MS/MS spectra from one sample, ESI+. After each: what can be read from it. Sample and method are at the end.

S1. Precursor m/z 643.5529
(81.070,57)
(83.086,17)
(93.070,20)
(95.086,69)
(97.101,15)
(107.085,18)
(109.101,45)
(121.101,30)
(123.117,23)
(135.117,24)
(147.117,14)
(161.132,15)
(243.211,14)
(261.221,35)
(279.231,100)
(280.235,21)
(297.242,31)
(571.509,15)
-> Small ions: 161.132 C12H17+, 147.117 C11H15+, 135.117 C10H15+, 123.117 C9H15+, 121.101 C9H13+, 109.101 C8H13+, 107.085 C8H11+, 97.101 C7H13+, 95.086 C7H11+, 93.070 C7H9+, 83.086 C6H11+, 81.070 C6H9+. Retention time: 6.0 min.

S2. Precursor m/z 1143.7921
(80.055,1)
(87.044,3) C4H7O2+
(89.060,8) C4H9O2+
(95.086,1) C7H11+
(115.075,2) C6H11O2+
(117.091,3) C6H13O2+
(125.096,2) C8H13O+
(129.091,1) C7H13O2+
(133.086,4) C6H13O3+
(149.133,1) C11H17+
(166.091,1)
(175.134,1) C9H19O3+
(177.113,2) C8H17O4+
(208.119,1)
(230.134,1)
(447.350,1)
(575.509,2)
(1143.794,100) C57H116NaO20+ precursor
-> Tentatively CC(O)COC(C)COC(C)COC(C)COC(C)COC(C)COC(C)COC(C)COC(C)COC(C)COC(C)COC(C)COC(C)COC(C)COC(C)COC(C)COC(C)COC(C)COC(C)CO (C57H116O20, [M+Na]+). Another ion of the same compound would help confirm this. Confidence 0.57. Retention time: 5.7 min.

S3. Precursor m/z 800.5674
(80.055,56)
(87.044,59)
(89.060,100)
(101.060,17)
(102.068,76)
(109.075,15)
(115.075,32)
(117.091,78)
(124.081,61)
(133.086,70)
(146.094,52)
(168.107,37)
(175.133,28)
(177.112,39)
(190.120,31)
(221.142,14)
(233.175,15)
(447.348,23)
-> Small ions: 109.075 C6H9N2+, 89.060 C4H9O2+, 87.044 C4H7O2+. Possible markers: 89.060 (polyethylene glycol unit). Retention time: 6.3 min.

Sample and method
Organism or sample type: Zea mays with Bacillus subtilis
Mass spectrometer: Q-Exactive
Preparation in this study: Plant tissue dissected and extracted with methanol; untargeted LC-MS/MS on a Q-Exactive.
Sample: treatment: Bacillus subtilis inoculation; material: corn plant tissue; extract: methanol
Project: Corn-Bacillus Interaction V
